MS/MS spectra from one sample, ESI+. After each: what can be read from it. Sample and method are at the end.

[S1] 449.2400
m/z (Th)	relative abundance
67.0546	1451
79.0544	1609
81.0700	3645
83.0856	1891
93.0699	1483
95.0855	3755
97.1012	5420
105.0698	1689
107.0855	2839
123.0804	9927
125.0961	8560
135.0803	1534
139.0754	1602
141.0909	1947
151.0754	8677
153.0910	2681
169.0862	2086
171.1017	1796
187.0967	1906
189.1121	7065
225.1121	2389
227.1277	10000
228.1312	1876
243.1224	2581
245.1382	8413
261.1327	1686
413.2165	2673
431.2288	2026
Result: Losses from the precursor: H2O to 431.2288. Ranked ion formulas (unconfirmed): C21H37O10+ 0.79; C22H33N4O6+ 0.21. If right, neutral C21H36O10, [M+H]+. If C21H37O10+: assigned ions: 431.2288 C21H35O9+, 413.2165 C21H33O8+, 261.1327 C12H21O6+, 245.1382 C12H21O5+, 243.1224 C12H19O5+, 227.1277 C12H19O4+, 225.1121 C12H17O4+, 189.1121 C9H17O4+, 187.0967 C9H15O4+, 171.1017 C9H15O3+, 169.0862 C9H13O3+, 153.0910 C9H13O2+, 151.0754 C9H11O2+, 141.0909 C8H13O2+, 139.0754 C8H11O2+, 107.0855 C8H11+, 105.0698 C8H9+, 97.1012 C7H13+, 95.0855 C7H11+, 93.0699 C7H9+, 83.0856 C6H11+, 81.0700 C6H9+, 79.0544 C6H7+, 67.0546 C5H7+. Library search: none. Elutes at 2.7 min.

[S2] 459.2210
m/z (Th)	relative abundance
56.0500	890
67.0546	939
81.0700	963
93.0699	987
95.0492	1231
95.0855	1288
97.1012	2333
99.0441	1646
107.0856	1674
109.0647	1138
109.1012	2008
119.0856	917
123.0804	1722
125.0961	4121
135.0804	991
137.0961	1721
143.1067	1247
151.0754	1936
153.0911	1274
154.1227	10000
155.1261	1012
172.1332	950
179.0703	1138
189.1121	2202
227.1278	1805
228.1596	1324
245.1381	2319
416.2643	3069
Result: Fragments with one fitting formula: 119.0856 C9H11+, 109.1012 C8H13+, 107.0856 C8H11+, 97.1012 C7H13+, 95.0855 C7H11+, 93.0699 C7H9+, 81.0700 C6H9+, 67.0546 C5H7+, 56.0500 C3H6N+. No formula scored well. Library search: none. Elutes at 2.7 min.

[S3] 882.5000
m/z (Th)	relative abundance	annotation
97.1012	1393	C7H13+
107.0855	518	C8H11+
125.0961	2854
171.1019	856	C9H15O3+
189.1123	3457	C9H17O4+
227.1279	10000	C12H19O4+
228.1315	1023
245.1382	4697	C12H21O5+
246.1416	497
397.2227	1643	C21H33O7+
415.2328	8794	C21H35O8+
416.2362	1785
455.2253	839
Result: Ion formula probably C42H76NO18+. Elutes at 3.0 min.

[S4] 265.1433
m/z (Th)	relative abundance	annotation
67.0546	1833	C5H7+
71.0859	1544	C5H11+
81.0701	3267	C6H9+
85.0649	1520	C5H9O+
89.0234	2202	C3H5O3+
93.0699	2883	C7H9+
95.0491	2112	C6H7O+
95.0856	3540	C7H11+
99.0441	2771	C5H7O2+
99.0805	1525	C6H11O+
101.0598	1840	C5H9O2+
105.0700	1582	C8H9+
107.0856	3010	C8H11+
109.0649	2100	C7H9O+
109.1013	1902	C8H13+
119.0856	2067	C9H11+
121.1012	1949
123.0805	2097
135.0805	10000
137.0962	2139	C9H13O+
147.0805	1642	C10H11O+
149.0963	1859	C10H13O+
165.0913	1919	C10H13O2+
187.1118	3215	C13H15O+ (H7NaO3 lost)
205.1226	2581	C13H17O2+ (H5NaO2 lost)
247.1329	4136
247.1695	1985
265.1424	4500	precursor
Result: Ion formula probably C13H22NaO4+. (p = 0.77). Elutes at 3.4 min.

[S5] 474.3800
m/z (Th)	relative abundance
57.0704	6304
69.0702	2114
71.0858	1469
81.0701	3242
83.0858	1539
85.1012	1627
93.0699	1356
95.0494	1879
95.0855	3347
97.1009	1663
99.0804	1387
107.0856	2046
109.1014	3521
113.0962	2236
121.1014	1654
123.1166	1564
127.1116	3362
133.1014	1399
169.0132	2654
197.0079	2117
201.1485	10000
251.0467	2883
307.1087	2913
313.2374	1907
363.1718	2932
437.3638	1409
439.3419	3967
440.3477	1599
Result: Losses from the precursor: H2O + NH3 to 439.3419. Ranked ion formulas (unconfirmed): C26H52NO6+ 0.50. If C26H52NO6+: fragments: 439.3419 C26H47O5+, 313.2374 C18H33O4+, 201.1485 C11H21O3+, 133.1014 C10H13+, 127.1116 C8H15O+, 123.1166 C9H15+, 113.0962 C7H13O+, 109.1014 C8H13+, 107.0856 C8H11+, 99.0804 C6H11O+, 97.1009 C7H13+, 95.0855 C7H11+, 95.0494 C6H7O+, 93.0699 C7H9+, 85.1012 C6H13+, 83.0858 C6H11+, 81.0701 C6H9+, 71.0858 C5H11+, 69.0702 C5H9+, 57.0704 C4H9+. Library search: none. Elutes at 5.1 min.

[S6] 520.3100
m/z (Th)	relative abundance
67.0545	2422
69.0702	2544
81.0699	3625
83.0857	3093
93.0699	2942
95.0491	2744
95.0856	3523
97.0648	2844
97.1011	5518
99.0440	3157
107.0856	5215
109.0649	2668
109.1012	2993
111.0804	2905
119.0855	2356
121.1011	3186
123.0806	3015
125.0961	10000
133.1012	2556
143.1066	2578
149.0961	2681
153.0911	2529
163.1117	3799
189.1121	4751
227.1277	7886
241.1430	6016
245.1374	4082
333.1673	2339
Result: Fragments with one fitting formula: 133.1012 C10H13+, 119.0855 C9H11+, 109.1012 C8H13+, 107.0856 C8H11+, 97.1011 C7H13+, 95.0856 C7H11+, 93.0699 C7H9+, 83.0857 C6H11+, 81.0699 C6H9+, 69.0702 C5H9+, 67.0545 C5H7+. Ranked ion formulas (unconfirmed): C25H46NO10+ 0.32. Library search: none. Elutes at 3.2 min.

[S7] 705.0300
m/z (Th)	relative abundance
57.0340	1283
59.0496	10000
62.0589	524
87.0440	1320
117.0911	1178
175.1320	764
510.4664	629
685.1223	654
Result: Fragments with one fitting formula: 87.0440 C4H7O2+, 62.0589 C2H8NO+, 59.0496 C3H7O+, 57.0340 C3H5O+. No formula scored well. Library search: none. Elutes at 6.4 min.

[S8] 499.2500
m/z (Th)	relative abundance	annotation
261.1095	10000	C13H18NaO4+
262.1128	1355
499.2507	1151	precursor
Result: Ion formula probably C23H40NaO10+. Elutes at 2.9 min.

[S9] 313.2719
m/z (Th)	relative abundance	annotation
57.0340	1058	C3H5O+
57.0704	8599	C4H9+
67.0547	1153	C5H7+
69.0702	3125	C5H9+
71.0496	936	C4H7O+
71.0859	7471	C5H11+
73.0287	1980	C3H5O2+
81.0701	4192	C6H9+
83.0858	3391	C6H11+
85.1014	4502	C6H13+
87.0445	872	C4H7O2+
89.0599	861
91.0544	1110	C7H7+
93.0700	885	C7H9+
95.0856	5654	C7H11+
97.1013	2812	C7H13+
107.0853	840	C8H11+
109.1010	3740	C8H13+
111.0807	919	C7H11O+
123.1172	2231	C9H15+
125.0598	919	C7H9O2+
127.1119	884	C8H15O+
135.1166	1086	C10H15+
149.0605	850
209.1180	2373
277.2149	977
279.2328	898	C18H31O2+ (CH6O lost)
313.2738	10000	precursor
Result: Ion formula probably C19H37O3+. A better scan would help confirm this. (p = 0.83). Elutes at 5.3 min.
Ranked candidates for C19H36O3 [M+H]+: 10% CCCCCCCCC1OC1CCCCCCCC(=O)OC | 90% none of these

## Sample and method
Source: Homo sapiens
MS platform: Q Exactive
Material: oral cavity swab
Extract: ethanol-water (9:1)
Time: day 2
Method: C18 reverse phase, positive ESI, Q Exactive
